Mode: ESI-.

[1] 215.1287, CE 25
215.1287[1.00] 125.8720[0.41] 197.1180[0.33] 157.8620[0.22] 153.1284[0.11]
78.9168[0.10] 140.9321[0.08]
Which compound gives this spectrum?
C11H19O4-; most likely C11H20O4 as [M-H]-. No structure assigned. Retention 3.4 min.

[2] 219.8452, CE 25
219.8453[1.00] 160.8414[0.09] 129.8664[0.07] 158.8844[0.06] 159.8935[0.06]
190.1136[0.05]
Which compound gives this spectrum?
Reads as inorganic or metal-containing ion. (p = 0.80). Retention 3.4 min.

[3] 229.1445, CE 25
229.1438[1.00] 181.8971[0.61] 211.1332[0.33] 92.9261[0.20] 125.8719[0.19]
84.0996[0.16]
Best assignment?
Ion formula probably C12H21O4-. Retention 3.4 min.

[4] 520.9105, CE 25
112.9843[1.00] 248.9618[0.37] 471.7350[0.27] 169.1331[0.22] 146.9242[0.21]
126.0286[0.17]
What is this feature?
Reads as inorganic or metal-containing ion. (p = 0.65). Retention 3.4 min.

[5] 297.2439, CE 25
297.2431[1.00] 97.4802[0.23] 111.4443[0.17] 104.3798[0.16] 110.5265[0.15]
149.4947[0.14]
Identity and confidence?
Ion formula C18H33O3-; adduct and structure open. This scan alone may not settle the call. Retention 3.4 min.

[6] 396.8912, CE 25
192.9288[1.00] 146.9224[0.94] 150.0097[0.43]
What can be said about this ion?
Reads as inorganic or metal-containing ion. This scan alone may not settle the call. (p = 0.78) The spectrum may be mixed. Retention 3.4 min.

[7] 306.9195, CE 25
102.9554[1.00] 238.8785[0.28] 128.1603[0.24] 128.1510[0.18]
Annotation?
Reads as inorganic or metal-containing ion. (p = 0.65). Retention 3.5 min.

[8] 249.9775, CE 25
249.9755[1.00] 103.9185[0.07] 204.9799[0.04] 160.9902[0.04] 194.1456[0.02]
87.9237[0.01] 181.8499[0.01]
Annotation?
Reads as inorganic or metal-containing ion. (p = 0.80). Retention 3.5 min.

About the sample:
Species: Homo sapiens
Acquired on: Thermo Q Exactive Orbitrap
Material: renal cancer cells
Medium: DMEM with 10% fetal bovine serum
Strain: RCC4
Method: negative ion mode
Genotype: STBD1 knockdown (shSTBD1)
Extract: methanol-chloroform lipid extraction
Title: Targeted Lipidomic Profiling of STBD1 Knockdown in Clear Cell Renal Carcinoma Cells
